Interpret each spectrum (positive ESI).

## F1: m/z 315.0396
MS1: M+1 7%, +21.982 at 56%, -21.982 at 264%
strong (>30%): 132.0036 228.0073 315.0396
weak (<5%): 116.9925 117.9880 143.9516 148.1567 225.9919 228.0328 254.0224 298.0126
No annotation. Elutes at 7.7 min. CE 30.

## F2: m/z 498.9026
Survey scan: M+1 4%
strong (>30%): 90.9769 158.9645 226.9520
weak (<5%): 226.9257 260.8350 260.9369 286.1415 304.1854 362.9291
Probably not a sample metabolite as such: salt cluster ion, C7H3O10F6Na6+. Elutes at 7.8 min. CE 30.

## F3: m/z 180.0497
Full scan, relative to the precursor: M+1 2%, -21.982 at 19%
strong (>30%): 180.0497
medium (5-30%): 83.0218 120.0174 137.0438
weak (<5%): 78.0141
Likely formula C4H7N5O2 ([M+Na]+, ion C4H7N5NaO2+). Elutes at 7.8 min. CE 30.
Peak assignments: 120.0174: C3H3N3NaO+ (loss of CH4N2O) | 180.0497: precursor

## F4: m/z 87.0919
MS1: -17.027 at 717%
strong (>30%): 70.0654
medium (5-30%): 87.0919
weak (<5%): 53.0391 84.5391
[M+H]+ of C4H10N2; best candidate, uncertain: Piperazine, C1CNCCN1. A better scan would help confirm this. Elutes at 7.8 min. CE 30.
Possible structures for C4H10N2 [M+H]+ (probability): Piperazine, C1CNCCN1, p=0.64 | pyrrolidin-3-amine, NC1CCNC1, p=0.03 | something else, p=0.33
Peak assignments: 70.0654: C4H8N+ (loss of NH3) | 87.0919: precursor

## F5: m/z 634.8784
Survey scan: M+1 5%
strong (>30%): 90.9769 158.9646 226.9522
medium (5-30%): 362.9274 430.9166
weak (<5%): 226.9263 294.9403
Reads as inorganic or metal-containing ion. Elutes at 7.8 min. CE 30.

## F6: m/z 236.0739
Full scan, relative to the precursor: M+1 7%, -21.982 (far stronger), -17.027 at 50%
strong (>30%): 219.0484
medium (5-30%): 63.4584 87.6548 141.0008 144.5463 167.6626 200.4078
Likely Diphenylsulfone, O=S(=O)(c1ccccc1)c1ccccc1 (C12H10O2S, [M+NH4]+). Likely class: Benzene and substituted derivatives. A better scan would help confirm this. Elutes at 7.6 min. CE 30.
Possible structures for C12H10O2S [M+NH4]+ (probability): Diphenylsulfone, O=S(=O)(c1ccccc1)c1ccccc1, p=0.87 | something else, p=0.13
Peak assignments: 141.0008: C6H5O2S+ from *S(=O)(=O)c1ccccc1 | 219.0484: C12H11O2S+ (loss of NH3)

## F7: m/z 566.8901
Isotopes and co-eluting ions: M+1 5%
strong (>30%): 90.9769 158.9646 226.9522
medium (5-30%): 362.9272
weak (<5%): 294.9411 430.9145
Reads as inorganic or metal-containing ion. Elutes at 7.8 min. CE 30.

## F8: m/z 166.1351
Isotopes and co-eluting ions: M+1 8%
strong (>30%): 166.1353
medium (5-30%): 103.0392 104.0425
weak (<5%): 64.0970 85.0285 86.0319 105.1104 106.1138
Neutral losses: C2H4O2 to 106.1138. Elutes at 7.9 min. CE 30.

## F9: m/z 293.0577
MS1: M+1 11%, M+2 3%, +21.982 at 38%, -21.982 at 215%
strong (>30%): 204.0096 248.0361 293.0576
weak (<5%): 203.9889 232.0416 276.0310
Likely 3-(Cystein-S-yl)paracetamol, CC(=O)Nc1ccc(O)c(SCC(N)C(=O)O)c1 (C11H14N2O4S, [M+Na]+). Elutes at 7.7 min. CE 30.
Possible structures for C11H14N2O4S [M+Na]+ (probability): 3-(Cystein-S-yl)paracetamol, CC(=O)Nc1ccc(O)c(SCC(N)C(=O)O)c1, p=0.75 | something else, p=0.25
Peak assignments: 204.0096: C8H7NNaO2S+ (loss of C3H7NO2) | 248.0361: C10H11NNaO3S+ (loss of CH3NO) | 276.0310: C11H11NNaO4S+ (loss of NH3) | 293.0576: precursor

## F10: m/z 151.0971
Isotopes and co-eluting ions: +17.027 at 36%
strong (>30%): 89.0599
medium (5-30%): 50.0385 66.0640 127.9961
Likely formula C6H14O4 ([M+H]+, ion C6H15O4+). Elutes at 7.7 min. CE 30.
Possible structures for C6H14O4 [M+H]+ (probability): Triethylene glycol, OCCOCCOCCO, p=0.41 | something else, p=0.59
Peak assignments: 89.0599: C4H9O2+ (loss of C2H6O2)

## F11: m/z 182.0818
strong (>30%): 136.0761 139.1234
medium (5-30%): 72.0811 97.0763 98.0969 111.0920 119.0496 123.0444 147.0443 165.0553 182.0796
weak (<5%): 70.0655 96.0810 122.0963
Neutral losses: CH2O2 to 136.0761. Fragments with one fitting formula: 136.0761 C8H10NO+, 123.0444 C7H7O2+, 72.0811 C4H10N+. The spectrum may be mixed. Elutes at 7.8 min. CE 30.

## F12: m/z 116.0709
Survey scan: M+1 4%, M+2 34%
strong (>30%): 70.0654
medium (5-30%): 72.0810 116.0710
Likely Proline, O=C(O)C1CCCN1 (C5H9NO2, [M+H]+). Likely class: Carboxylic acids and derivatives. Elutes at 7.8 min. CE 30.
Possible structures for C5H9NO2 [M+H]+ (probability): Proline, O=C(O)C1CCCN1, p=0.86 | something else, p=0.14
Peak assignments: 70.0654: C4H8N+ pyrrolinium (proline/pyrrolidine immonium) | 72.0810: C4H10N+ (loss of CO2) | 116.0710: precursor

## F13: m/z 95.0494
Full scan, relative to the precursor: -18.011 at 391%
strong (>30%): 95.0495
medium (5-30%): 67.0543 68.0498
Best ion formula, uncertain: C6H7O+. Elutes at 7.7 min. CE 30.
Peak assignments: 67.0543: C5H7+ (loss of CO) | 95.0495: precursor

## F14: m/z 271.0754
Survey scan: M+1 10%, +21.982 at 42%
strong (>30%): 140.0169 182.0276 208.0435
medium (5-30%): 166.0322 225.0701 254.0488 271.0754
Likely 3-(Cystein-S-yl)paracetamol, CC(=O)Nc1ccc(O)c(SCC(N)C(=O)O)c1 (C11H14N2O4S, [M+H]+). Elutes at 7.7 min. CE 30.
Possible structures for C11H14N2O4S [M+H]+ (probability): 3-(Cystein-S-yl)paracetamol, CC(=O)Nc1ccc(O)c(SCC(N)C(=O)O)c1, p=0.74 | CC(=O)Nc1ccc(O)cc1SCC(N)C(=O)O, p=0.04 | something else, p=0.22
Peak assignments: 140.0169: C6H6NOS+ | 166.0322: C8H8NOS+ | 182.0276: C8H8NO2S+ from *Sc1cc(NC(C)=O)ccc1O | 208.0435: C10H10NO2S+ (loss of CH5NO2) | 225.0701: C10H13N2O2S+ (loss of CH2O2) | 254.0488: C11H12NO4S+ (loss of NH3) | 271.0754: precursor

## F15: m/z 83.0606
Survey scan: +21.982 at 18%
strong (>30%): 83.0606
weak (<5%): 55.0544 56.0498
Likely formula C4H6N2 ([M+H]+, ion C4H7N2+). Elutes at 7.7 min. CE 30.

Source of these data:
Organism: Homo sapiens
MS platform: Thermo Q Exactive Plus Orbitrap
Sample: material: jejunum lumen supernatant; method: HILIC, positive mode; time: time point 20; factor: Time point 20
Data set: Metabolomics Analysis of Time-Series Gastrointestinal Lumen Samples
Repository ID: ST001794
